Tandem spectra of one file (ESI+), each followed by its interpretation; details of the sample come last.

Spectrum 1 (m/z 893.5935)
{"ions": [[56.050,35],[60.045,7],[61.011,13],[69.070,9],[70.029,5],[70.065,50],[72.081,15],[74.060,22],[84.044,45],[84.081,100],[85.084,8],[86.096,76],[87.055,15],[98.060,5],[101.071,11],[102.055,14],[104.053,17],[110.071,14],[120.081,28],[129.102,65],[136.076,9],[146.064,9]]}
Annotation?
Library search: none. Formula: undetermined. Low-mass fragments fit 87.055 C3H7N2O+, 86.096 C5H12N+, 84.081 C5H10N+, 84.044 C4H6NO+, 74.060 C3H8NO+, 72.081 C4H10N+, 70.065 C4H8N+, 56.050 C3H6N+. Possible markers: 86.096 (leucine or isoleucine immonium), 84.081 (lysine or pipecolate immonium), 84.044 (glutamate or glutamine fragment). Eluted at 6.0 min.

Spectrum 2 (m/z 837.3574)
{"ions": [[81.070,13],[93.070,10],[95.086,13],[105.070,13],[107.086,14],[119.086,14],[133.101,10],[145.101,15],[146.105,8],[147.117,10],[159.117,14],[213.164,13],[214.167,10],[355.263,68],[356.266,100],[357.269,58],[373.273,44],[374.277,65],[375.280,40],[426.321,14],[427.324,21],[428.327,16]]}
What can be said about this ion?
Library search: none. Formula: undetermined. Low-mass fragments fit 159.117 C12H15+, 145.101 C11H13+, 119.086 C9H11+, 107.086 C8H11+, 105.070 C8H9+, 95.086 C7H11+, 93.070 C7H9+, 81.070 C6H9+. Eluted at 6.2 min.

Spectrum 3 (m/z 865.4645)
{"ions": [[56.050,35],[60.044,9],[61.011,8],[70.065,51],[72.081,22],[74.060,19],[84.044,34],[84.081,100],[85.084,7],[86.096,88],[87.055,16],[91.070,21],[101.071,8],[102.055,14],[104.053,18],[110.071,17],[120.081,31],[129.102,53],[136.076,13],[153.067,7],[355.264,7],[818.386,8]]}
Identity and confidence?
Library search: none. Formula: undetermined. Low-mass fragments fit 110.071 C5H8N3+, 86.096 C5H12N+, 84.081 C5H10N+, 84.044 C4H6NO+, 74.060 C3H8NO+, 72.081 C4H10N+, 70.065 C4H8N+, 56.050 C3H6N+. Possible markers: 110.071 (histidine immonium), 86.096 (leucine or isoleucine immonium), 84.081 (lysine or pipecolate immonium). Eluted at 6.1 min.

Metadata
Species: Mus musculus
MS platform: Q Exactive
Extract: 70% methanol
Material: liver
Data set: BAAT knockout mouse metabolome
MassIVE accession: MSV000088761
